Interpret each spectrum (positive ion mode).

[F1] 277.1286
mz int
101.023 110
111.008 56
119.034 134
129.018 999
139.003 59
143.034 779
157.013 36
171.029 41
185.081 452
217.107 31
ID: [M+H]+ of C12H20O7; best candidate, uncertain: CCCCOC(=O)CC(O)(CC(=O)OC)C(=O)OC. Confidence 0.50. tR 7.3 min.
Annotated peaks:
  101.023: C4H5O3+ (loss of C8H16O4)
  111.008: C5H3O3+ (loss of C7H18O4)
  119.034: C4H7O4+ (loss of C8H14O3)
  129.018: C5H5O4+ (loss of C7H16O3)
  143.034: C6H7O4+ (loss of C6H14O3)
  185.081: C9H13O4+ (loss of C3H8O3)
Chance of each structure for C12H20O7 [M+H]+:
  CCCCOC(=O)CC(O)(CC(=O)OC)C(=O)OC, p=0.50
  other, p=0.50

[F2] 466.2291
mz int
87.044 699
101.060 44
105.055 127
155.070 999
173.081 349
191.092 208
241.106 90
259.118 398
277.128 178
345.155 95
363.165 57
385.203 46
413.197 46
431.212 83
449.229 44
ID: [M+NH4]+ of C20H32O11, probably CC(O)CC(=O)OC(C)CC(=O)OC(C)CC(=O)OC(C)CC(=O)OC(C)CC(=O)O. Likely class: Carboxylic acids and derivatives. Confidence 0.72. tR 7.3 min.
Annotated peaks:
  87.044: C4H7O2+
  101.060: C5H9O2+
  105.055: C4H9O3+
  155.070: C8H11O3+
  173.081: C8H13O4+
  191.092: C8H15O5+
  259.118: C12H19O6+
  277.128: C12H21O7+ (loss of C8H15NO4)
  345.155: C16H25O8+ (loss of C4H11NO3)
  363.165: C16H27O9+ (loss of C4H9NO2)
Chance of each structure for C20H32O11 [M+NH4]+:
  CC(O)CC(=O)OC(C)CC(=O)OC(C)CC(=O)OC(C)CC(=O)OC(C)CC(=O)O, p=0.72
  other, p=0.28

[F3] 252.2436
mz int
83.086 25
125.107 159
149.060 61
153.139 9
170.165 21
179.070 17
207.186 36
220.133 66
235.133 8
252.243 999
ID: Likely formula C15H29N3 ([M+H]+, ion C15H30N3+). Confidence 0.81. tR 7.4 min.
Annotated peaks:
  83.086: C6H11+ (loss of C9H19N3)
  125.107: C7H13N2+ (loss of C8H17N)
  153.139: C9H17N2+ (loss of C6H13N)
  170.165: C9H20N3+ (loss of C6H10)
  207.186: C13H23N2+ (loss of C2H7N)
  252.243: C15H30N3+ (precursor)
Chance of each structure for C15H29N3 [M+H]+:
  2,3-dicyclohexyl-1,1-dimethylguanidine, CN(C)C(=NC1CCCCC1)NC1CCCCC1, p=0.46
  other, p=0.54

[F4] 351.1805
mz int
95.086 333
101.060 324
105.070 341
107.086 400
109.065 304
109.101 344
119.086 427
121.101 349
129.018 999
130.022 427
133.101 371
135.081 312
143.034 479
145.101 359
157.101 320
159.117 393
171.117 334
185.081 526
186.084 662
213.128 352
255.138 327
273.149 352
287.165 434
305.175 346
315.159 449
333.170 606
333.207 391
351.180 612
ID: Likely formula C19H26O6 ([M+H]+, ion C19H27O6+). Confidence 0.83. tR 7.4 min.
Annotated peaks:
  95.086: C7H11+
  101.060: C5H9O2+
  105.070: C8H9+
  107.086: C8H11+
  109.065: C7H9O+
  109.101: C8H13+
  119.086: C9H11+
  121.101: C9H13+
  129.018: C5H5O4+
  133.101: C10H13+
  135.081: C9H11O+
  143.034: C6H7O4+
  145.101: C11H13+
  157.101: C12H13+ (loss of C7H14O6)
  159.117: C12H15+ (loss of C7H12O6)
  171.117: C13H15+ (loss of C6H12O6)
  185.081: C9H13O4+ (loss of C10H14O2)
  213.128: C15H17O+ (loss of C4H10O5)
  255.138: C17H19O2+ (loss of C2H8O4)
  273.149: C17H21O3+ (loss of C2H6O3)
  287.165: C18H23O3+ (loss of CH2O2 + H2O)
  305.175: C18H25O4+ (loss of CH2O2)
  315.159: C19H23O4+ (loss of 2 H2O)
  333.170: C19H25O5+ (loss of H2O)
  351.180: C19H27O6+ (precursor)

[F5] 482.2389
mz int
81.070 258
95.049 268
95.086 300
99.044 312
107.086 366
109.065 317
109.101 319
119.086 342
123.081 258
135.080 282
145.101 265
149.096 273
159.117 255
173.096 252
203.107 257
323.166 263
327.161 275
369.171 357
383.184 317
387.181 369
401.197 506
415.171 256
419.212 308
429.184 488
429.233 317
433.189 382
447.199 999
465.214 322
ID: Composition C24H36NO9+; not identified further. Confidence 1.00. tR 7.4 min.
Annotated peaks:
  81.070: C6H9+
  95.049: C6H7O+
  95.086: C7H11+
  99.044: C5H7O2+
  107.086: C8H11+
  109.065: C7H9O+
  109.101: C8H13+
  119.086: C9H11+
  123.081: C8H11O+
  135.080: C9H11O+
  145.101: C11H13+
  149.096: C10H13O+
  159.117: C12H15+
  173.096: C12H13O+
  203.107: C13H15O2+
  369.171: C22H25O5+ (loss of C2H11NO4)
  383.184: C23H27O5+ (loss of CH9NO4)
  387.181: C22H27O6+ (loss of C2H9NO3)
  401.197: C23H29O6+ (loss of CH7NO3)

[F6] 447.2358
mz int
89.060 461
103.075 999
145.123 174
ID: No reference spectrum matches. Formula candidates: C23H36NaO7+, score 0.31. By mass alone: 145.123 C8H17O2+, 103.075 C5H11O2+, 89.060 C4H9O2+. tR 7.5 min.

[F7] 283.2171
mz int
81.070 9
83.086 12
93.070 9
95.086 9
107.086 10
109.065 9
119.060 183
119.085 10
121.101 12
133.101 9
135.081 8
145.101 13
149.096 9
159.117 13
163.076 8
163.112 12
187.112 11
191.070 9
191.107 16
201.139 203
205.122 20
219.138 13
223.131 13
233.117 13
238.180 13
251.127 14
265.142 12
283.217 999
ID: Likely formula C19H26N2 ([M+H]+, ion C19H27N2+). Confidence 0.87. tR 7.5 min.
Annotated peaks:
  81.070: C6H9+
  83.086: C6H11+
  93.070: C7H9+ (loss of C12H18N2)
  95.086: C7H11+ (loss of C12H16N2)
  107.086: C8H11+ (loss of C11H16N2)
  119.060: C7H7N2+ (loss of C12H20)
  119.085: C9H11+ (loss of C10H16N2)
  121.101: C9H13+ (loss of C10H14N2)
  133.101: C10H13+ (loss of C9H14N2)
  145.101: C11H13+ (loss of C8H14N2)
  159.117: C12H15+ (loss of C7H12N2)
  201.139: C13H17N2+ (loss of C6H10)
  283.217: C19H27N2+ (precursor)

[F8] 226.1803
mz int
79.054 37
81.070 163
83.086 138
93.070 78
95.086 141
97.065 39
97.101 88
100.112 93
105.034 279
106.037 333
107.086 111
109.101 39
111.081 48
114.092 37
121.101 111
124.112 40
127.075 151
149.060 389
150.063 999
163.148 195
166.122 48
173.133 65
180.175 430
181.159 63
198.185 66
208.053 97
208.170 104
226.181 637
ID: Composition C13H24NO2+; not identified further. This scan alone may not settle the call. Confidence 0.98. tR 7.5 min.
Annotated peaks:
  81.070: C6H9+ (loss of C7H15NO2)
  83.086: C6H11+ (loss of C7H13NO2)
  93.070: C7H9+ (loss of C6H15NO2)
  95.086: C7H11+ (loss of C6H13NO2)
  97.101: C7H13+ (loss of C6H11NO2)
  100.112: C6H14N+ (loss of C7H10O2)
  105.034: C7H5O+ (loss of C6H19NO)
  107.086: C8H11+ (loss of C5H13NO2)
  111.081: C7H11O+ (loss of C6H13NO)
  121.101: C9H13+ (loss of C4H11NO2)
  127.075: C7H11O2+ (loss of C6H13N)
  163.148: C12H19+ (loss of CH5NO2)
  166.122: C10H16NO+ (loss of C3H8O)
  173.133: C13H17+ (loss of 2 H2O + NH3)
  180.175: C12H22N+ (loss of CH2O2)
  181.159: C12H21O+ (loss of CH3NO)
  198.185: C12H24NO+ (loss of CO)
  208.170: C13H22NO+ (loss of H2O)
  226.181: C13H24NO2+ (precursor)

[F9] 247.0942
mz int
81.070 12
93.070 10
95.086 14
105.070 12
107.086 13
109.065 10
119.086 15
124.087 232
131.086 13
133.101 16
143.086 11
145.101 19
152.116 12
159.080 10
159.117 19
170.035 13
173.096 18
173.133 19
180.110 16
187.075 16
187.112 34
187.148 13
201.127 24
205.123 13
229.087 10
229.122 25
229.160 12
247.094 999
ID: Likely formula C12H16O4 ([M+Na]+, ion C12H16NaO4+). tR 7.5 min.

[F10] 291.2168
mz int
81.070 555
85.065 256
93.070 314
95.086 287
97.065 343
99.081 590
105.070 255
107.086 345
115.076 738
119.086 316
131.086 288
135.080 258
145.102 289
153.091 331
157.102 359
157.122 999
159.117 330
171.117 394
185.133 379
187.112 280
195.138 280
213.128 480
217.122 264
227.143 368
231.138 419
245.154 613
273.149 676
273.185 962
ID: Ion formula probably C15H31O5+. This scan alone may not settle the call. Confidence 0.74. tR 7.6 min.
Annotated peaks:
  81.070: C6H9+
  85.065: C5H9O+
  93.070: C7H9+ (loss of C8H22O5)
  95.086: C7H11+ (loss of C8H20O5)
  97.065: C6H9O+ (loss of C9H22O4)
  99.081: C6H11O+ (loss of C9H20O4)
  105.070: C8H9+ (loss of C7H22O5)
  107.086: C8H11+ (loss of C7H20O5)
  115.076: C6H11O2+ (loss of C9H20O3)
  119.086: C9H11+ (loss of C6H20O5)
  131.086: C10H11+ (loss of C5H20O5)
  135.080: C9H11O+ (loss of C6H20O4)
  145.102: C11H13+ (loss of C4H18O5)
  153.091: C9H13O2+ (loss of C6H18O3)
  157.102: C12H13+ (loss of C3H18O5)
  157.122: C9H17O2+ (loss of C6H14O3)
  159.117: C12H15+ (loss of C3H16O5)
  195.138: C12H19O2+ (loss of C3H12O3)

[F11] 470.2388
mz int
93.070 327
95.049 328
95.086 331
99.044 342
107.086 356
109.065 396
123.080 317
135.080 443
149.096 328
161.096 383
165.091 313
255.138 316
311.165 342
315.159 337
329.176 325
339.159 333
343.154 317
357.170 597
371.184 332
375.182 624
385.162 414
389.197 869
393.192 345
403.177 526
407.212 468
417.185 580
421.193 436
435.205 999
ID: Likely formula C23H32O9 ([M+NH4]+, ion C23H36NO9+). Confidence 0.97. tR 7.6 min.
Annotated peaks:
  93.070: C7H9+
  95.049: C6H7O+
  95.086: C7H11+
  99.044: C5H7O2+
  107.086: C8H11+
  109.065: C7H9O+
  123.080: C8H11O+
  135.080: C9H11O+
  149.096: C10H13O+
  161.096: C11H13O+
  165.091: C10H13O2+
  255.138: C17H19O2+
  311.165: C20H23O3+ (loss of C3H13NO6)
  329.176: C20H25O4+ (loss of C3H11NO5)
  339.159: C21H23O4+ (loss of C2H13NO5)
  343.154: C20H23O5+ (loss of C3H13NO4)
  357.170: C21H25O5+ (loss of C2H11NO4)
  389.197: C22H29O6+ (loss of CH7NO3)
  393.192: C21H29O7+ (loss of C2H7NO2)
  403.177: C22H27O7+ (loss of CH9NO2)

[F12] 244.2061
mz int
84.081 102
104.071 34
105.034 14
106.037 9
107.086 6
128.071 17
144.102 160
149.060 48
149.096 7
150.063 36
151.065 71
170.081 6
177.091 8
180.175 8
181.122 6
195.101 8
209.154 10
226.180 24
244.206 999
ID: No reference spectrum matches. No formula scored well. By mass alone: 84.081 C5H10N+. tR 7.6 min.

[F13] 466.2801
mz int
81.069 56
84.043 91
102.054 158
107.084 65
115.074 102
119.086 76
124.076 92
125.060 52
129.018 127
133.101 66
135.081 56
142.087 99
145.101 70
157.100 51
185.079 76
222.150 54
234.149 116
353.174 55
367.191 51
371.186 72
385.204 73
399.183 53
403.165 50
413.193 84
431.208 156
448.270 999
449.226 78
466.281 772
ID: Likely formula C25H39NO7 ([M+H]+, ion C25H40NO7+). Confidence 0.75. tR 7.7 min.
Annotated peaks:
  81.069: C6H9+
  119.086: C9H11+
  124.076: C7H10NO+
  125.060: C7H9O2+
  129.018: C5H5O4+
  133.101: C10H13+
  135.081: C9H11O+
  142.087: C7H12NO2+
  145.101: C11H13+
  222.150: C13H20NO2+
  234.149: C14H20NO2+
  353.174: C22H25O4+ (loss of C3H15NO3)
  367.191: C23H27O4+ (loss of C2H13NO3)
  371.186: C22H27O5+ (loss of C3H13NO2)
  448.270: C25H38NO6+ (loss of H2O)
  466.281: C25H40NO7+ (precursor)

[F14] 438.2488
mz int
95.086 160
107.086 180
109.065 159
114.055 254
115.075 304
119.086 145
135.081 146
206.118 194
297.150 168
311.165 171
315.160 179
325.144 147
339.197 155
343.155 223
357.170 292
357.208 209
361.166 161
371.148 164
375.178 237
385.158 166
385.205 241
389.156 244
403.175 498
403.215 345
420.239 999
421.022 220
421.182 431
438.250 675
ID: Ion formula probably C23H36NO7+. This scan alone may not settle the call. Confidence 0.79. tR 7.7 min.
Annotated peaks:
  95.086: C7H11+
  107.086: C8H11+
  109.065: C7H9O+
  114.055: C5H8NO2+
  115.075: C6H11O2+
  119.086: C9H11+
  135.081: C9H11O+
  206.118: C12H16NO2+
  311.165: C20H23O3+ (loss of C3H13NO4)
  325.144: C20H21O4+ (loss of C3H15NO3)
  343.155: C20H23O5+ (loss of C3H13NO2)
  357.170: C21H25O5+ (loss of C2H11NO2)
  357.208: C22H29O4+ (loss of CH7NO3)
  361.166: C20H25O6+ (loss of C3H11NO)
  420.239: C23H34NO6+ (loss of H2O)
  438.250: C23H36NO7+ (precursor)

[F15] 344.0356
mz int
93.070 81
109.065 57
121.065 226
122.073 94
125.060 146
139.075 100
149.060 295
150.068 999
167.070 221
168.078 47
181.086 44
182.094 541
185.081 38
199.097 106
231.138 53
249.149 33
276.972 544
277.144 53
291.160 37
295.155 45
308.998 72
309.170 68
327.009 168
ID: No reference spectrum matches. Formula candidates: C14H15ClNO5S+, score 0.37. Losses from the precursor: NH3 to 327.009. By mass alone: 125.060 C7H9O2+, 121.065 C8H9O+, 109.065 C7H9O+, 93.070 C7H9+. tR 7.7 min.

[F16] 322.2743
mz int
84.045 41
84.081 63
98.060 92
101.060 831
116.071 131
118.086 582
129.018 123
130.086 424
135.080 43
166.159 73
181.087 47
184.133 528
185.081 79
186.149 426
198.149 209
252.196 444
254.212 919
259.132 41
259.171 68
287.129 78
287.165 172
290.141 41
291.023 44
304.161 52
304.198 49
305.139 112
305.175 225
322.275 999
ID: Likely formula C20H35NO2 ([M+H]+, ion C20H36NO2+). Confidence 0.88. tR 7.7 min.
Annotated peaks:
  84.045: C4H6NO+
  84.081: C5H10N+
  98.060: C5H8NO+
  101.060: C5H9O2+
  116.071: C5H10NO2+
  118.086: C5H12NO2+
  130.086: C6H12NO2+ (loss of C14H24)
  135.080: C9H11O+ (loss of C11H25NO)
  166.159: C11H20N+ (loss of C9H16O2)
  184.133: C10H18NO2+ (loss of C10H18)
  186.149: C10H20NO2+ (loss of C10H16)
  198.149: C11H20NO2+ (loss of C9H16)
  252.196: C15H26NO2+ (loss of C5H10)
  254.212: C15H28NO2+ (loss of C5H8)
  322.275: C20H36NO2+ (precursor)

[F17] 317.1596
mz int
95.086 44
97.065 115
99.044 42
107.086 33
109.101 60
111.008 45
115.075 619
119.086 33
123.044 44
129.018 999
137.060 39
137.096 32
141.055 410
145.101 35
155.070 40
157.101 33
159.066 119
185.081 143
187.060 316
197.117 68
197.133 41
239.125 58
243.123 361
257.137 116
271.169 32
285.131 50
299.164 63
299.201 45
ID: Likely formula C15H24O7 ([M+H]+, ion C15H25O7+). Confidence 0.87. tR 7.8 min.
Annotated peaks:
  95.086: C7H11+
  97.065: C6H9O+
  99.044: C5H7O2+
  109.101: C8H13+
  111.008: C5H3O3+
  115.075: C6H11O2+
  123.044: C7H7O2+ (loss of C8H18O5)
  129.018: C5H5O4+ (loss of C10H20O3)
  141.055: C7H9O3+ (loss of C8H16O4)
  159.066: C7H11O4+ (loss of C8H14O3)
  185.081: C9H13O4+ (loss of C6H12O3)
  187.060: C8H11O5+ (loss of C7H14O2)
  197.117: C11H17O3+ (loss of C4H8O4)
  243.123: C12H19O5+ (loss of C3H6O2)

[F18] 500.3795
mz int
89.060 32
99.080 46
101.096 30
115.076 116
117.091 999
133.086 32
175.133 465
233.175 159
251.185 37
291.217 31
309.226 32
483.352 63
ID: [M+NH4]+ of C24H50O9, probably PPG (8), CC(O)COC(C)COC(C)COC(C)COC(C)COC(C)COC(C)COC(C)CO. Confidence 0.75. tR 7.8 min.
Annotated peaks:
  99.080: C6H11O+
  115.076: C6H11O2+
  117.091: C6H13O2+
  175.133: C9H19O3+
  233.175: C12H25O4+
  483.352: C24H51O9+ (loss of NH3)
Chance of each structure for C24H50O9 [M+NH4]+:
  PPG (8), CC(O)COC(C)COC(C)COC(C)COC(C)COC(C)COC(C)COC(C)CO, p=0.75
  OCCCOCCCOCCCOCCCOCCCOCCCOCCCOCCCO, p=0.05
  CC(O)COC(C)COC(C)COC(C)COCC(C)OCC(C)OCC(C)OCC(C)O, p=0.04
  other, p=0.16

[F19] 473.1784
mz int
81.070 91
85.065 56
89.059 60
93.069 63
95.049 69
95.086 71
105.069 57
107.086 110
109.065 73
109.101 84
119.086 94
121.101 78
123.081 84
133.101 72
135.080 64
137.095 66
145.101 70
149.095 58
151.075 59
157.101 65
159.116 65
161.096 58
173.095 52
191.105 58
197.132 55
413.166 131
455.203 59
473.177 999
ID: Likely formula C20H34O10 ([M+K]+, ion C20H34KO10+). This ion alone may not settle the call. Confidence 0.78. tR 7.9 min.
Annotated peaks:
  81.070: C6H9+
  85.065: C5H9O+
  89.059: C4H9O2+
  93.069: C7H9+
  95.049: C6H7O+
  95.086: C7H11+
  105.069: C8H9+
  107.086: C8H11+
  109.065: C7H9O+
  109.101: C8H13+
  119.086: C9H11+
  121.101: C9H13+
  123.081: C8H11O+
  133.101: C10H13+
  135.080: C9H11O+
  137.095: C9H13O+
  145.101: C11H13+
  149.095: C10H13O+
  151.075: C9H11O2+
  157.101: C12H13+
  159.116: C12H15+
  161.096: C11H13O+
  473.177: C20H34KO10+ (precursor)

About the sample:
Source given for the study: environmental samples
Instrument: Q Exactive
Study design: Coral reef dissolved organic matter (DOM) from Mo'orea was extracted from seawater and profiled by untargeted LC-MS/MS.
Setting: coral reef, Mo'orea
Method: Q Exactive LC-MS/MS, PPL extract
Material: seawater DOM (PPL extract)
Study: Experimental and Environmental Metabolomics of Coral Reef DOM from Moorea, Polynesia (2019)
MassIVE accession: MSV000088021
